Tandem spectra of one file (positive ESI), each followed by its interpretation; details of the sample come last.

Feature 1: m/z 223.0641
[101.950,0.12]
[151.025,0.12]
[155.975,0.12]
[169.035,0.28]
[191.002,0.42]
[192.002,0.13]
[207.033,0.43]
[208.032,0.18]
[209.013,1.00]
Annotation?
Likely metal adduct ion. Confidence 0.67. Retention time: 4.8 min.

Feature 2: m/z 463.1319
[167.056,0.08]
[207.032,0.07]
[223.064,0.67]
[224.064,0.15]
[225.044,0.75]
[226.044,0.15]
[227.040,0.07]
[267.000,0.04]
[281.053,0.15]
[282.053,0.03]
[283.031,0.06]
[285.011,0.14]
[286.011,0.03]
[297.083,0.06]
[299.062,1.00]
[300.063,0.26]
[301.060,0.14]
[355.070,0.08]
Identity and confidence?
No formula scored well. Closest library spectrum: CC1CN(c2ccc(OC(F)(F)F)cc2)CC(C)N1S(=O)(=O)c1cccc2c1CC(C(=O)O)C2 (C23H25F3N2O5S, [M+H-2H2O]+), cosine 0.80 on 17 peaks; too weak to name it. Retention time: 5.7 min.

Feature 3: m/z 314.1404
[105.035,0.02]
[149.060,0.10] C9H9O2+ (C9H11NO2 lost)
[184.112,0.05] C13H14N+ (C5H6O4 lost)
[212.107,0.10]
[268.097,1.00] C16H14NO3+ (C2H6O lost)
[269.100,0.17]
[286.107,0.13]
What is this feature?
Tentatively Coumarin 314, CCOC(=O)c1cc2cc3c4c(c2oc1=O)CCCN4CCC3 (C18H19NO4, [M+H]+). Class: Coumarins and derivatives. Confidence 0.69. Retention time: 4.5 min.
Structure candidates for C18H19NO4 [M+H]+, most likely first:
- Coumarin 314, CCOC(=O)c1cc2cc3c4c(c2oc1=O)CCCN4CCC3, p=0.69
- other, p=0.31

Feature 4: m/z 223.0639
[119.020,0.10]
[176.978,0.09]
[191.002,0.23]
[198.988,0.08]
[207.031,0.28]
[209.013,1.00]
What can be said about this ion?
Likely metal adduct ion. Confidence 0.68. Retention time: 4.8 min.

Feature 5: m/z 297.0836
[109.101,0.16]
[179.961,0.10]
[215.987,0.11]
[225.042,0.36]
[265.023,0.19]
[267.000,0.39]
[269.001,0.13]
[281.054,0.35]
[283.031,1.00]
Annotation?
Reads as iron adduct ion (FeC10H25O4S+). Confidence 0.68. Retention time: 4.9 min.

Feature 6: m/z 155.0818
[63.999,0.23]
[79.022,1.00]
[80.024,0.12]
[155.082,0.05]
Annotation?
C7H11N2O2+; most likely C7H10N2O2 as [M+H]+. No structure assigned. Much of the strong signal is not assigned to this ion. Retention time: 0.8 min.

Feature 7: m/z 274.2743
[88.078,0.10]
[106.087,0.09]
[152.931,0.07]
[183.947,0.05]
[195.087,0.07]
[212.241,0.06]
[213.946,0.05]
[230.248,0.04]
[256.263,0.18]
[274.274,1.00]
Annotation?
Tentatively Lauryldiethanolamine, CCCCCCCCCCCCN(CCO)CCO or a related isomer (C16H35NO2, [M+H]+). Retention time: 4.2 min.

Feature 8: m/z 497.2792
[441.218,0.27] C24H35NaO4P+ (C4H8 lost)
[442.226,0.05] C24H36NaO4P+•
[476.296,0.03]
[497.279,1.00] precursor
What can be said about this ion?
C28H43NaO4P+; most likely C28H43O4P as [M+Na]+. No structure assigned. Another ion of the same compound would help confirm this. Confidence 0.83. Retention time: 5.7 min.

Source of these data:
MS platform: impact HD
Run type: standard
Title: Mixture of 33 substrates commonly found in diet - Stability test
